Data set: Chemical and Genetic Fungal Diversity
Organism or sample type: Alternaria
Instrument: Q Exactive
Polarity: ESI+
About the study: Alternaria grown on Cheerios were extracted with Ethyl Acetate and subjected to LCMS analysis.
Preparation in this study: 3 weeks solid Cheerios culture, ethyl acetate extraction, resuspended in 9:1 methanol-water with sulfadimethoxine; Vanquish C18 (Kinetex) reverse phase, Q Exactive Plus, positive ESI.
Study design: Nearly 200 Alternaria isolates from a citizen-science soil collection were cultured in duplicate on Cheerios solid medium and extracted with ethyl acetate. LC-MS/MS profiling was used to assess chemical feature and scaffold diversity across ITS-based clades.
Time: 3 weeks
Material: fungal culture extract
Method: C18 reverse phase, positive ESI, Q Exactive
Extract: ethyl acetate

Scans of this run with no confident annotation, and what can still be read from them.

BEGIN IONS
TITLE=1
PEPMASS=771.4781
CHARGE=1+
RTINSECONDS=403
397.234 999 C23H34NaO4+
207.062 522 C9H12NaO4+
398.237 144
438.260 47
END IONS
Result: Best ion formula, uncertain: C46H68NaO8+. Confidence 0.86.

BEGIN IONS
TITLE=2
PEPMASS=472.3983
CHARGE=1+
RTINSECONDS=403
472.399 999 precursor
60.045 964 C2H6NO+
216.159 786 C11H22NO3+
300.289 490 C18H38NO2+ (C9H16O3 lost)
282.278 406 C18H36NO+ (C9H18O4 lost)
198.149 159 C11H20NO2+
431.306 153
95.085 97 C7H11+
81.070 97 C6H9+
69.070 86 C5H9+
97.065 85 C6H9O+
454.388 69 C27H52NO4+ (H2O lost)
109.101 66 C8H13+
83.085 66 C6H11+
430.303 62
270.279 61 C17H36NO+
57.070 58 C4H9+
107.085 57 C8H11+
121.101 56
74.060 51 C3H8NO+
217.162 50
135.117 48 C10H15+
93.070 47 C7H9+
301.293 46
283.282 45
67.054 45 C5H7+
119.086 41 C9H11+
264.269 40
END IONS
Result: Tentatively the lipid Cer 27:1;O4 (C27H53NO5, [M+H]+). Confidence 0.68.

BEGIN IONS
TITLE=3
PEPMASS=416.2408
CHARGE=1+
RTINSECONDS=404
58.065 999 C3H8N+
312.170 434
200.092 364 C9H14NO4+
398.268 316
134.096 290 C9H12N+
171.149 212
199.145 205
256.181 200 C18H24O+•
159.117 169 C12H15+
313.174 162
188.055 153 C7H10NO5+
143.081 150
119.085 145 C9H11+
238.154 140
189.102 134
271.205 132 C19H27O+ (C5H7NO4 lost)
134.982 131
302.149 121
351.183 120
217.097 113
161.132 108 C12H17+
81.070 107 C6H9+
330.180 104
132.081 103 C9H10N+
115.086 103
95.085 103 C7H11+
168.102 98 C9H14NO2+
173.132 94 C13H17+
END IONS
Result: Likely formula C24H33NO5 ([M+H]+, ion C24H34NO5+). This scan alone may not settle the call. Confidence 0.81.

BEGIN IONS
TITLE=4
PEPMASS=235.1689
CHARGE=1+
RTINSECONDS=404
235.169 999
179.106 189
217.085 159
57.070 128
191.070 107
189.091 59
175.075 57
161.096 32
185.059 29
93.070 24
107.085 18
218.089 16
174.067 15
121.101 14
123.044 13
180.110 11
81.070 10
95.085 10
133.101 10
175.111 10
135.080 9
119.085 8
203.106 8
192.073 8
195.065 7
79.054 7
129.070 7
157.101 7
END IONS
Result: Likely formula C15H22O2 ([M+H]+, ion C15H23O2+).

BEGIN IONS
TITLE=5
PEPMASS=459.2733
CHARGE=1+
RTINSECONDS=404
191.106 999 C12H15O2+
135.080 305 C9H11O+
173.096 153 C12H13O+
192.110 79
309.205 49 C18H29O4+ (C9H10O2 lost)
323.163 45
235.132 42 C14H19O3+
END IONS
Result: Likely CCCCOCCOCC(O)COc1ccc(C(C)(C)c2ccc(OCC3CO3)cc2)cc1 (C27H38O6, [M+H]+). Confidence 0.71.
Candidates for C27H38O6 [M+H]+, with the chance of each: CCCCOCCOCC(O)COc1ccc(C(C)(C)c2ccc(OCC3CO3)cc2)cc1: 0.71; other: 0.29

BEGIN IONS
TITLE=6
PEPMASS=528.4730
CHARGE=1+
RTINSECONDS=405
528.473 999 precursor
186.149 858 C10H20NO2+
326.304 75 C20H40NO2+
200.164 68 C11H22NO2+
187.152 45
168.138 44 C10H18NO+
72.081 28
END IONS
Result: Best ion formula, uncertain: C30H62N3O4+. Confidence 0.56.

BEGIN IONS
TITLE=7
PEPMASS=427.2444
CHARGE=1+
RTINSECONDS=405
427.244 999 precursor
273.182 295 C16H26NaO2+ (C8H10O3 lost)
177.052 273 C8H10NaO3+
274.185 33
81.070 20 C6H9+
95.085 17 C7H11+
69.034 15 C4H5O+
178.055 15
129.054 14 C6H9O3+
97.028 13 C5H5O2+
69.070 12
267.174 12
109.101 11
367.222 11
99.044 11
107.085 9
END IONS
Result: Likely formula C24H36O5 ([M+Na]+, ion C24H36NaO5+). Confidence 0.88.

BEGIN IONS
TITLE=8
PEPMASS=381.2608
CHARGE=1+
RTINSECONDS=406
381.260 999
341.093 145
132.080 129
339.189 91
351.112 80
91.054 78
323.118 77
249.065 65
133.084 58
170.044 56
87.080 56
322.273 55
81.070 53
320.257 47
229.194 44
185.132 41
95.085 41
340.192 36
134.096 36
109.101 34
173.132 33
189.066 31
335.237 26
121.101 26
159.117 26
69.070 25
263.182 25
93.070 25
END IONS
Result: By mass alone: 173.132 C13H17+, 170.044 C7H8NO4+, 159.117 C12H15+, 134.096 C9H12N+, 132.080 C9H10N+, 109.101 C8H13+, 95.085 C7H11+, 93.070 C7H9+, 91.054 C7H7+, 87.080 C5H11O+, 81.070 C6H9+, 69.070 C5H9+. Often a marker: 91.054 (benzyl or tropylium); isomers are possible.

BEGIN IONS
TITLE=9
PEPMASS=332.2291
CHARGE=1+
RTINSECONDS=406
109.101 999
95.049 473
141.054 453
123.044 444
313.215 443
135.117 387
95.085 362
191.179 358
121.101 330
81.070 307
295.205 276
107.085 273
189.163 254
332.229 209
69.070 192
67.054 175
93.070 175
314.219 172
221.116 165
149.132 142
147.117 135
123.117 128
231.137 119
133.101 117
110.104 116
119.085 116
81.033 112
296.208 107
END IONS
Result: By mass alone: 149.132 C11H17+, 147.117 C11H15+, 135.117 C10H15+, 133.101 C10H13+, 123.117 C9H15+, 123.044 C7H7O2+, 119.085 C9H11+, 109.101 C8H13+, 107.085 C8H11+, 95.085 C7H11+, 95.049 C6H7O+, 93.070 C7H9+, 81.070 C6H9+, 81.033 C5H5O+, 69.070 C5H9+, 67.054 C5H7+.

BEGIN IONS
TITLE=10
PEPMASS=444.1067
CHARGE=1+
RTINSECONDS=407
426.096 999 C25H16NO6+ (H2O lost)
444.106 355 precursor
427.101 159
398.101 39
315.089 33
411.073 33
383.076 32
END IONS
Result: Likely formula C25H17NO7 ([M+H]+, ion C25H18NO7+). Confidence 0.74.
Candidates for C25H17NO7 [M+H]+, with the chance of each: COc1ccc2c3c(n(-c4ccc(O)c(C(=O)O)c4)c(=O)c2c1OC)-c1ccccc1C3=O: 0.35; other: 0.65

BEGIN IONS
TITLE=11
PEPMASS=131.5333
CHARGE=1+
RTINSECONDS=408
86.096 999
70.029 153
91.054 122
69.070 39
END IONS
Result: No annotation.

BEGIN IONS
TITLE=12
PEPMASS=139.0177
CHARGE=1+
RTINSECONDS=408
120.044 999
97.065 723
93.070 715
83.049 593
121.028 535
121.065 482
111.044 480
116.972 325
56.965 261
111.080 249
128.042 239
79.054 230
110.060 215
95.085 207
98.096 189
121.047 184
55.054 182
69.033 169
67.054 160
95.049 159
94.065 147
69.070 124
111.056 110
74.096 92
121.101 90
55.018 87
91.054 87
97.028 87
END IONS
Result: Likely calcium adduct ion: CaC4H7N2O+. This scan alone may not settle the call. Confidence 0.77.

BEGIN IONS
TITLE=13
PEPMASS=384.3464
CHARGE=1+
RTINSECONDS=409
60.045 999 C2H6NO+
384.346 566 precursor
130.122 440 C7H16NO+
298.273 360 C18H36NO2+ (C5H10O lost)
280.263 326 C18H34NO+ (C5H12O2 lost)
95.085 219 C7H11+
81.070 170 C6H9+
74.060 155 C3H8NO+
367.262 143
109.101 103 C8H13+
67.054 88 C5H7+
135.117 73 C10H15+
69.070 72 C5H9+
123.117 71 C9H15+
107.085 65 C8H11+
121.101 65
83.085 63 C6H11+
93.070 61 C7H9+
299.277 50
119.085 46 C9H11+
133.101 46 C10H13+
97.101 43 C7H13+
55.054 41 C4H7+
281.267 41
147.117 40 C11H15+
339.268 39
79.054 39
105.070 37
END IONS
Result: Tentatively the lipid Cer 23:1;O2 (C23H45NO3, [M+H]+). Confidence 0.53.

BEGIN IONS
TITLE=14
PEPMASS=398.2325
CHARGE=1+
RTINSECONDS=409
188.055 999
398.232 558 precursor
229.195 549 C17H25+ (C7H7NO4 lost)
207.062 507
152.034 437 C7H6NO3+
170.044 410 C7H8NO4+
173.132 366 C13H17+
253.195 317 C19H25+ (C5H7NO4 lost)
102.055 294 C4H8NO2+
147.117 289 C11H15+
119.085 277 C9H11+
69.070 232 C5H9+
84.044 232 C4H6NO+
159.117 224 C12H15+
161.132 197 C12H17+
81.070 195 C6H9+
201.163 189 C15H21+ (C9H11NO4 lost)
145.101 185 C11H13+
190.086 148 C11H12NO2+
227.179 148 C17H23+ (C7H9NO4 lost)
95.085 139 C7H11+
149.132 137 C11H17+
135.117 135 C10H15+
109.101 131 C8H13+
105.070 130 C8H9+
107.085 125 C8H11+
213.163 122 C16H21+ (C8H11NO4 lost)
380.220 118 C24H30NO3+ (H2O lost)
END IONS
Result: Likely formula C24H31NO4 ([M+H]+, ion C24H32NO4+). Confidence 0.90.
Candidates for C24H31NO4 [M+H]+, with the chance of each: Altercrasin E, CC=CC1C=C2C=CC3CC(C)CCC3C2(C)C(=O)C12C(=O)NC(C(C)O)C2=O: 0.15; CC=CC=CC1C=CC2CC(C)C=CC2C1(C)C(O)=C1C(=O)NC(C(C)O)C1=O (in silico): 0.10; other: 0.75

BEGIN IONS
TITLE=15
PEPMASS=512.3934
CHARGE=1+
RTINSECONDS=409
312.289 999 C19H38NO2+
512.393 570 precursor
255.231 426 C16H31O2+
123.117 365 C9H15+
102.091 231 C5H12NO+
81.070 126 C6H9+
313.292 96
84.081 54 C5H10N+
338.305 42 C21H40NO2+ (C8H14O4 lost)
71.049 42 C4H7O+
62.060 36
256.235 35
272.258 34
340.292 32
95.085 32
END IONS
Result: Likely formula C29H53NO6 ([M+H]+, ion C29H54NO6+). Confidence 0.76.
Candidates for C29H53NO6 [M+H]+, with the chance of each: CCCCCCCCCCCCCC(=O)OCCN1C(C)(C)CC(OC(=O)CCC(=O)O)CC1(C)C (in silico): 0.17; other: 0.83
